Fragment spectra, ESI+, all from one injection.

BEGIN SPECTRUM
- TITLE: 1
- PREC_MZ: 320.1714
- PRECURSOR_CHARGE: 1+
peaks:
83.049=53 "C5H7O+"
101.060=51 "C5H9O2+"
111.044=446 "C6H7O2+"
113.060=128 "C6H9O2+"
127.039=59 "C6H7O3+"
129.055=224 "C6H9O3+"
143.070=999 "C7H11O3+"
181.085=69
197.081=48
199.095=58 "C10H15O4+"
211.096=80 "C11H15O4+"
239.092=134 "C12H15O5+ (loss of C2H11NO2)"
253.107=85 "C13H17O5+ (loss of CH9NO2)"
271.117=370 "C13H19O6+ (loss of CH7NO)"
END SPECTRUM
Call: Tentatively 6-O-(6-methoxy-6-oxohexanoyl) 1-O-methyl hexanedioate, COC(=O)CCCCC(=O)OC(=O)CCCCC(=O)OC (C14H22O7, [M+NH4]+). Retention time: 9.3 min.
Ranked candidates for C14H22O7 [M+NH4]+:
  6-O-(6-methoxy-6-oxohexanoyl) 1-O-methyl hexanedioate, COC(=O)CCCCC(=O)OC(=O)CCCCC(=O)OC: 0.58
  7-(6-carboxyhexanoyloxy)-7-oxoheptanoic acid, O=C(O)CCCCCC(=O)OC(=O)CCCCCC(=O)O: 0.04
  not listed: 0.38

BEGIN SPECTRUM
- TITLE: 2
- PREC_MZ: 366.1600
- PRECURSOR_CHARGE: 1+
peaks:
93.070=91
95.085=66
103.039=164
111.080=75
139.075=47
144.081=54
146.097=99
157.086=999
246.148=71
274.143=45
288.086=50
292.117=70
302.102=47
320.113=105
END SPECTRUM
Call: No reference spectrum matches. Formula: undetermined. Low-mass fragments fit 157.086 C8H13O3+, 146.097 C10H12N+, 144.081 C10H10N+, 103.039 C4H7O3+, 95.085 C7H11+, 93.070 C7H9+. Retention time: 9.1 min.

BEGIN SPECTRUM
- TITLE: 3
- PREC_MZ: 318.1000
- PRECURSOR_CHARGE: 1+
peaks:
91.054=15
99.044=35
101.060=12
103.054=13
121.065=27
142.065=12
144.081=253 "C10H10N+"
160.076=11
170.060=43 "C11H8NO+"
212.070=132 "C13H10NO2+"
258.076=999 "C14H12NO4+ (loss of C2H4O2)"
318.097=11 "precursor"
END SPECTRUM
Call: Tentative composition C16H16NO6+. Retention time: 9.2 min.

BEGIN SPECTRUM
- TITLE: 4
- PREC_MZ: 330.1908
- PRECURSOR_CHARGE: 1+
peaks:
83.049=14
85.065=158 "C5H9O+"
95.049=93 "C6H7O+"
109.029=82 "C6H5O2+"
111.044=831 "C6H7O2+"
113.060=999 "C6H9O2+"
152.040=10
223.097=597
END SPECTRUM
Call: Tentative composition C16H28NO6+. Retention time: 9.3 min.

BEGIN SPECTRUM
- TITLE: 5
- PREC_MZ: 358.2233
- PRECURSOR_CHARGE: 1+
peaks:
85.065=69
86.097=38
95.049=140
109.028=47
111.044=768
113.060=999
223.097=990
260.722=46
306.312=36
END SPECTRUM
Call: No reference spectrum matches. Formula candidates: C18H32NO6+ 0.29. Low-mass fragments fit 113.060 C6H9O2+, 95.049 C6H7O+, 85.065 C5H9O+. Retention time: 9.3 min.

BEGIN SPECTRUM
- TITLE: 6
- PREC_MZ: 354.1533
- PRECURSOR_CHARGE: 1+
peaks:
84.081=33
246.076=60
248.091=50
262.107=38
292.083=46
294.097=69
308.114=336
315.164=34
318.977=35
324.108=76
336.104=59
336.142=999 "C15H23NNaO6+ (loss of H2O)"
354.154=627 "precursor"
END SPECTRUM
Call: Ion C15H25NNaO7+, likely [M+Na]+ of C15H25NO7; structure open. Another ion of the same compound would help confirm this. Retention time: 9.1 min.

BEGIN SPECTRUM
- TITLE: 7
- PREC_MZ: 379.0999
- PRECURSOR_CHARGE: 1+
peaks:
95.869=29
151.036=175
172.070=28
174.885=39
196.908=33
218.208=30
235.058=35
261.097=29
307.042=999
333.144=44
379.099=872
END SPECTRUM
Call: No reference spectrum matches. Formula candidates: C16H20NaO9+ 0.66. The first would be C16H20O9 as [M+Na]+. If C16H20NaO9+: assigned ions: 307.042 C12H12NaO8+, 151.036 C6H8NaO3+. Retention time: 9.1 min.

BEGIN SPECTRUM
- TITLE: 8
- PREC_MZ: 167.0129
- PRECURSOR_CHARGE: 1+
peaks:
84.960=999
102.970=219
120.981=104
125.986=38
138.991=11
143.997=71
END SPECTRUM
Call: Likely inorganic or metal-containing ion. Retention time: 9.3 min.

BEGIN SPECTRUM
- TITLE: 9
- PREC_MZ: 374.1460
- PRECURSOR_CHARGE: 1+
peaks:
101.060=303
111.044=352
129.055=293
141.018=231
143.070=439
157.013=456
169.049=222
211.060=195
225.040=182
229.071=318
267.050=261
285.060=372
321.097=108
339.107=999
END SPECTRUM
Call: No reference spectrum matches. Formula candidates: C16H24NO9+ 0.46. Low-mass fragments fit 157.013 C6H5O5+, 143.070 C7H11O3+, 129.055 C6H9O3+, 101.060 C5H9O2+. Retention time: 9.2 min.

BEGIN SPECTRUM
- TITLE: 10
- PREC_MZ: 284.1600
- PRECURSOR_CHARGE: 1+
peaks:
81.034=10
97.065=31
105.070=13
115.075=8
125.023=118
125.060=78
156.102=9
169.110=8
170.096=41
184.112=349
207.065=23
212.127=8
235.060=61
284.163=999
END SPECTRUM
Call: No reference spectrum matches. Formula candidates: C13H22N3O4+ 0.08. Low-mass fragments fit 125.023 C6H5O3+. Retention time: 9.1 min.

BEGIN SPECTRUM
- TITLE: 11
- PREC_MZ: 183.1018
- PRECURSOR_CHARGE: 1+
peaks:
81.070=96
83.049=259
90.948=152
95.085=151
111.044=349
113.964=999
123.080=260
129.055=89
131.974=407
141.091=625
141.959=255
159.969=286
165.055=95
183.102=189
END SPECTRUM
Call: The ion is C10H15O3+. Much of the strong signal is not assigned to this ion. Retention time: 9.2 min.

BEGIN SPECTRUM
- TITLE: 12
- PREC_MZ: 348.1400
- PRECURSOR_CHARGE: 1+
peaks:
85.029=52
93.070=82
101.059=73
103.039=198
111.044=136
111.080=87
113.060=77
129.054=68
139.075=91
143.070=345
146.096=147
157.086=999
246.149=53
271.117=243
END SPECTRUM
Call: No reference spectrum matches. Formula candidates: C13H22N3O8+ 0.86. The first would be C13H21N3O8 as [M+H]+. If C13H22N3O8+: peaks explained: 157.086 C8H13O3+, 146.096 C10H12N+, 143.070 C7H11O3+, 139.075 C8H11O2+, 129.054 C6H9O3+, 113.060 C6H9O2+, 111.080 C7H11O+, 111.044 C6H7O2+, 103.039 C4H7O3+, 101.059 C5H9O2+, 93.070 C7H9+, 85.029 C4H5O2+. Retention time: 9.1 min.

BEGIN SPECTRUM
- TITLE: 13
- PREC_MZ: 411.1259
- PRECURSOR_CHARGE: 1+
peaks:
95.862=24
100.119=28
151.036=48 "C6H8NaO3+"
183.063=32
213.095=28
241.068=36
267.083=44 "C11H16NaO6+"
269.063=999 "C10H14NaO7+"
339.070=44
379.099=601 "C16H20NaO9+ (loss of CH4O)"
379.142=31
411.126=918 "precursor"
END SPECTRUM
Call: Tentative composition C17H24NaO10+. Retention time: 9.2 min.

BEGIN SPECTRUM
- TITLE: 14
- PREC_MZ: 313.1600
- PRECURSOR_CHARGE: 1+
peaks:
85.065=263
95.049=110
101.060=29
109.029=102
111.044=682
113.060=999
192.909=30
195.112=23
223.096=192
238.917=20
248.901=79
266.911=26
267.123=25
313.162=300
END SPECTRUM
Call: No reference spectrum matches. Formula candidates: C11H25N2O8+ 0.41. Low-mass fragments fit 113.060 C6H9O2+, 111.044 C6H7O2+, 109.029 C6H5O2+, 95.049 C6H7O+, 85.065 C5H9O+. Retention time: 9.3 min.

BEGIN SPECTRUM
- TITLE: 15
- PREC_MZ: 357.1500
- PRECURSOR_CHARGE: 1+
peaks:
90.977=88
111.044=39
126.055=47
143.070=216 "C7H11O3+"
169.049=122 "C8H9O4+"
181.047=38
220.934=41
221.128=37
229.070=42 "C10H13O6+"
239.138=42
293.099=959
321.096=28
325.125=999 "C14H22NaO7+ (loss of CH4O)"
357.145=214
END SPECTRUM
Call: Ion C15H26NaO8+, likely [M+Na]+ of C15H26O8; structure open. Retention time: 9.2 min.

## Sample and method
Source: Serratia plymuthica
Acquired on: Q-Exactive
Preparation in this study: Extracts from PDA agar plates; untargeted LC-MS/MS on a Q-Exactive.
Treatment: monoculture
Medium: PDA agar
Data set: Fusarium - Serratia Interaction
MassIVE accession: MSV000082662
